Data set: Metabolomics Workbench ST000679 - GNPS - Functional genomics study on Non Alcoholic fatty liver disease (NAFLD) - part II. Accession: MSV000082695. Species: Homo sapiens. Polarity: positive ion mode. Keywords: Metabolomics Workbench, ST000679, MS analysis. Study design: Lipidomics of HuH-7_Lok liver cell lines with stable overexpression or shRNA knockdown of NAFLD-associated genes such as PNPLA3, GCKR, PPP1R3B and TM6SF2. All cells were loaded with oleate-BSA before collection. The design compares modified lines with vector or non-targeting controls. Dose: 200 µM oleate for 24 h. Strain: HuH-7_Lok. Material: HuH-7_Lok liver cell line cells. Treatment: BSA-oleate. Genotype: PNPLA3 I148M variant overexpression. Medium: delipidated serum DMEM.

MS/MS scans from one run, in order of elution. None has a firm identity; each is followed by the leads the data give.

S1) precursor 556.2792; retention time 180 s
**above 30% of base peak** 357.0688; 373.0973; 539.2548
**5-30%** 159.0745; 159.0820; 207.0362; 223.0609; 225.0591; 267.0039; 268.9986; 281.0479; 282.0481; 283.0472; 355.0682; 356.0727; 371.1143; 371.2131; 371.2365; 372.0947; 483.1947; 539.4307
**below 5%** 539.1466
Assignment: Tentative formulas, best first: C30H39FN3O6+, score 0.15.

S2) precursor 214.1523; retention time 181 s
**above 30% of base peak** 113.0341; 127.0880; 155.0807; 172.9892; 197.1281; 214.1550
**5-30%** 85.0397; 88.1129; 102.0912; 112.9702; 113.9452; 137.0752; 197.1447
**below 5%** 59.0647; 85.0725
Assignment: Fragments with one fitting formula: 88.1129 C5H14N+.

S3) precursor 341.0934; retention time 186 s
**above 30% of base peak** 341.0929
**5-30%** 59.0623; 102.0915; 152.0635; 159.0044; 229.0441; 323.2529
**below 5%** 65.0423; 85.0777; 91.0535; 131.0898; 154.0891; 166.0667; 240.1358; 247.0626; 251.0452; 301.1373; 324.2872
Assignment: Fragments with one fitting formula: 102.0915 C5H12NO+, 91.0535 C7H7+.
